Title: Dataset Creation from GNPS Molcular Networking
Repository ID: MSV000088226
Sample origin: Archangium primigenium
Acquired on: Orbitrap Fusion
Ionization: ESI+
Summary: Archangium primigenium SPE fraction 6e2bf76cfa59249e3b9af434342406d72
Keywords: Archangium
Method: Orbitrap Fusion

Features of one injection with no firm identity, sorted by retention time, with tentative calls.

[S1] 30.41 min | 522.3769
59.0489 31 C3H7O+
69.0696 13 C5H9+
73.0281 48 C3H5O2+
75.0438 7 C3H7O2+
80.0541 24
81.0696 13 C6H9+
87.0437 30 C4H7O2+
87.0619 12
89.0593 100
95.0852 8 C7H11+
101.0593 11 C5H9O2+
102.0671 16
103.0749 9 C5H11O2+
109.1008 8 C8H13+
124.0802 18
133.0855 56
146.0933 7
177.1117 14
Best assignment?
Ion formula probably C30H52NO6+. The call may need more than this one scan. (p = 0.59)

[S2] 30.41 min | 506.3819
59.0489 38 C3H7O+
69.0697 16 C5H9+
73.0282 46 C3H5O2+
80.0542 17
81.0695 16 C6H9+
87.0437 28 C4H7O2+
87.0618 16
89.0594 100
93.0696 11 C7H9+
95.0852 14 C7H11+
101.0594 12 C5H9O2+
102.0672 25
109.1005 18 C8H13+
124.0803 10
133.0856 52
147.1164 12 C11H15+
177.1117 13
232.9275 9
What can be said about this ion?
Likely formula C30H48O5 ([M+NH4]+, ion C30H52NO5+). (p = 0.78)

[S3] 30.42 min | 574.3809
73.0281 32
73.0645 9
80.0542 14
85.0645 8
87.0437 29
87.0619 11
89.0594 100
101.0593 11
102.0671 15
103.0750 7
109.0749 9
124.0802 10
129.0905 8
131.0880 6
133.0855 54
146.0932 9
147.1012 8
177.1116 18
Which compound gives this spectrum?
By mass alone: 147.1012 C7H15O3+, 133.0855 C6H13O3+, 129.0905 C7H13O2+, 103.0750 C5H11O2+, 101.0593 C5H9O2+, 89.0594 C4H9O2+, 87.0437 C4H7O2+, 85.0645 C5H9O+, 73.0645 C4H9O+, 73.0281 C3H5O2+. Often a marker: 133.0855 (polyethylene glycol unit), 89.0594 (polyethylene glycol unit); isomers are possible. No formula scored well. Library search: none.
